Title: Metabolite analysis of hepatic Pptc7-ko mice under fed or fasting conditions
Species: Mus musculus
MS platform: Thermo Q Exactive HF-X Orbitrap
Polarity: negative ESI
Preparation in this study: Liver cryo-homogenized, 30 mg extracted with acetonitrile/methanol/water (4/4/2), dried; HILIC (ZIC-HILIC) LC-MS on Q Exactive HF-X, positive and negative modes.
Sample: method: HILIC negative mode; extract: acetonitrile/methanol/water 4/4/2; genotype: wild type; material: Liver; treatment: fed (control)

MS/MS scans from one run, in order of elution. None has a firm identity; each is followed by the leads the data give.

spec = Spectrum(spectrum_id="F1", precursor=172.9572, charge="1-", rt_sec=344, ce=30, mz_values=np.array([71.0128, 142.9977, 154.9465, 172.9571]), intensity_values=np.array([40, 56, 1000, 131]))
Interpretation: Reads as inorganic or metal-containing ion. (p = 0.80)

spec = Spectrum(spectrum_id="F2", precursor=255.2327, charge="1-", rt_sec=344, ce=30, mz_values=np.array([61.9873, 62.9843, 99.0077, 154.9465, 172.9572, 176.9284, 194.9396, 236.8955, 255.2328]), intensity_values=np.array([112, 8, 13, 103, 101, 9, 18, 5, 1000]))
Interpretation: The ion is C16H31O2-. A better scan would help confirm this.

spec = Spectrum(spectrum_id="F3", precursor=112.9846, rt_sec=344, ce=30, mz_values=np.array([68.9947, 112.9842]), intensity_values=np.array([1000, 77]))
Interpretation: Likely Trifluoroacetic acid, O=C(O)C(F)(F)F (C2HF3O2, [M-H]-). Likely class: Carboxylic acids and derivatives. A better scan would help confirm this. (p = 0.77).
Peaks:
68.9947 = CF3- loss of CO2
112.9842 = C2F3O2- precursor
Chance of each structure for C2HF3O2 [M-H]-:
Trifluoroacetic acid, O=C(O)C(F)(F)F, p=0.77
not listed, p=0.23

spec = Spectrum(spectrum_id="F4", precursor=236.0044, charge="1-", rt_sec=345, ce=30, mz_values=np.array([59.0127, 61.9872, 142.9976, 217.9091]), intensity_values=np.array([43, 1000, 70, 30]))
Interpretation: Tentative formulas, best first: C6H6NO9-, score 0.58; C7H10NO4S2-, score 0.41. Assuming C6H6NO9-: main product ions: 142.9976 C5H3O5-, 59.0127 C2H3O2-.

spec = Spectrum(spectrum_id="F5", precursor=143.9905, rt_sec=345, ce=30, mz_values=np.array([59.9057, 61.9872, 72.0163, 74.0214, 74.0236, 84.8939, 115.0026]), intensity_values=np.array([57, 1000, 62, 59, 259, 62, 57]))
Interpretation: Unassigned.

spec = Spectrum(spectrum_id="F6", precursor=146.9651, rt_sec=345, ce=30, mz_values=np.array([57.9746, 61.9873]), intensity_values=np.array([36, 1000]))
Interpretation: Reads as inorganic or metal-containing ion. (p = 0.65)

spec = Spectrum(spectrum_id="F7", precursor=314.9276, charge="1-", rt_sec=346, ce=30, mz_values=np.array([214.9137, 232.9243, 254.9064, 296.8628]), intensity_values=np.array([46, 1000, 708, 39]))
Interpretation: Reads as inorganic or metal-containing ion. (p = 0.80)

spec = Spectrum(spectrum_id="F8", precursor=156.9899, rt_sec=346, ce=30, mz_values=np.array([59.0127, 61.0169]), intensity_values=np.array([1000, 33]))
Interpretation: Losses from the precursor: H3PO4 to 59.0127.

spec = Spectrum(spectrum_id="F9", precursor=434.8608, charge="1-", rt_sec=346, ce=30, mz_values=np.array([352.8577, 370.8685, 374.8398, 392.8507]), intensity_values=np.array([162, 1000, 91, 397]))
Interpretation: Reads as inorganic or metal-containing ion. (p = 0.80)

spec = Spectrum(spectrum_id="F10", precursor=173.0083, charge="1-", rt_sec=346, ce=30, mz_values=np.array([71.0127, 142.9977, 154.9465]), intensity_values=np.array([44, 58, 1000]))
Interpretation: Best ion formula, uncertain: C6H5O6-. The call may need more than this one scan. Some main peaks are unassigned, so the spectrum may be mixed. The spectrum may be mixed.

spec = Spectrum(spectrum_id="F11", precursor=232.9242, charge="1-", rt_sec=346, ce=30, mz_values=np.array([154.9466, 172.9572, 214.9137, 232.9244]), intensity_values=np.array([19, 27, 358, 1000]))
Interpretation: Reads as inorganic or metal-containing ion. (p = 0.80)

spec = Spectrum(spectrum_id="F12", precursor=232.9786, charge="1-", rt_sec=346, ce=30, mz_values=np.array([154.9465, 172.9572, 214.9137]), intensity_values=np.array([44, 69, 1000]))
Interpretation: Reads as inorganic or metal-containing ion. (p = 0.80) The spectrum may be mixed.

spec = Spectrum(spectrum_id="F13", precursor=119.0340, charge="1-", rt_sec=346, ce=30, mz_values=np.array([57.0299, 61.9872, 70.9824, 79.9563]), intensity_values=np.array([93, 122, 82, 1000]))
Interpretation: Best ion formula, uncertain: C4H7O4-. A better scan would help confirm this. Some main peaks are unassigned, so the spectrum may be mixed.

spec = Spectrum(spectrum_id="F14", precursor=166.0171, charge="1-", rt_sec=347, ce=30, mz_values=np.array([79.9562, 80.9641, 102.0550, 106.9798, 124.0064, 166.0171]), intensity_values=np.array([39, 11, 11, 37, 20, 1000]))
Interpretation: Likely N-Acetyltaurine, CC(=O)NCCS(=O)(=O)O (C4H9NO4S, [M-H]-). Likely class: Organic sulfonic acids and derivatives. (p = 0.75).
Peaks:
80.9641 = HO3S- loss of C4H7NO
102.0550 = C4H8NO2- loss of O2S
106.9798 = C2H3O3S- loss of C2H5NO
124.0064 = C2H6NO3S- taurine
166.0171 = C4H8NO4S- precursor
Chance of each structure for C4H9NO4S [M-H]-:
N-Acetyltaurine, CC(=O)NCCS(=O)(=O)O, p=0.75
not listed, p=0.25

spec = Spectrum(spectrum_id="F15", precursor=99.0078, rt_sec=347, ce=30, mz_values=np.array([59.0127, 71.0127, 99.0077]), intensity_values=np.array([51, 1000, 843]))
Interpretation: Ion C4H3O3-, likely [M-H]- of C4H4O3; structure open. (p = 0.84).
Peaks:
71.0127 = C3H3O2- loss of CO
99.0077 = C4H3O3- precursor
Chance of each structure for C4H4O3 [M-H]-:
2-(hydroxymethylidene)propanedial, O=CC(C=O)=CO, p=0.17
not listed, p=0.83
